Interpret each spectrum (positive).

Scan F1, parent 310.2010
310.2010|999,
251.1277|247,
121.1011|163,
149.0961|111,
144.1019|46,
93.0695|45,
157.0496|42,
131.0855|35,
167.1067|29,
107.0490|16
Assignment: Best ion formula, uncertain: C17H28NO4+. RT = 167 s.
Peak assignments: 93.0695 C7H9+; 107.0490 C7H7O+; 121.1011 C9H13+; 131.0855 C10H11+; 144.1019 C7H14NO2+; 149.0961 C10H13O+; 157.0496 C7H9O4+; 167.1067 C10H15O2+; 251.1277 C14H19O4+ (loss of C3H9N); 310.2010 C17H28NO4+ (precursor)

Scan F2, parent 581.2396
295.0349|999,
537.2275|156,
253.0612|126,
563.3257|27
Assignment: Best ion formula, uncertain: C33H33N4O6+. Class: Tetrapyrroles and derivatives. This scan alone may not settle the call. RT = 167 s.
Peak assignments: 253.0612 C14H9N2O3+

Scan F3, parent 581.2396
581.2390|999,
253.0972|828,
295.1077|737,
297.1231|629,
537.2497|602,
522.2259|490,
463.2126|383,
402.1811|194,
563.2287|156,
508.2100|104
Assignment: Ion C33H33N4O6+, likely [M+H]+ of C33H32N4O6; structure open. Class: Tetrapyrroles and derivatives. RT = 166 s.
Peak assignments: 253.0972 C15H13N2O2+; 295.1077 C17H15N2O3+; 297.1231 C17H17N2O3+; 402.1811 C24H24N3O3+; 508.2100 C32H30NO5+ (loss of CH3N3O); 537.2497 C32H33N4O4+ (loss of CO2); 563.2287 C33H31N4O5+ (loss of H2O); 581.2390 C33H33N4O6+ (precursor)

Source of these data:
Organism: Homo sapiens
Acquired on: LTQ Velos ETD
Sample: clinical group: undiagnosed disease network participant (proband or relative); material: blood plasma; method: LC-MS/MS lipidomics positive mode
Dataset: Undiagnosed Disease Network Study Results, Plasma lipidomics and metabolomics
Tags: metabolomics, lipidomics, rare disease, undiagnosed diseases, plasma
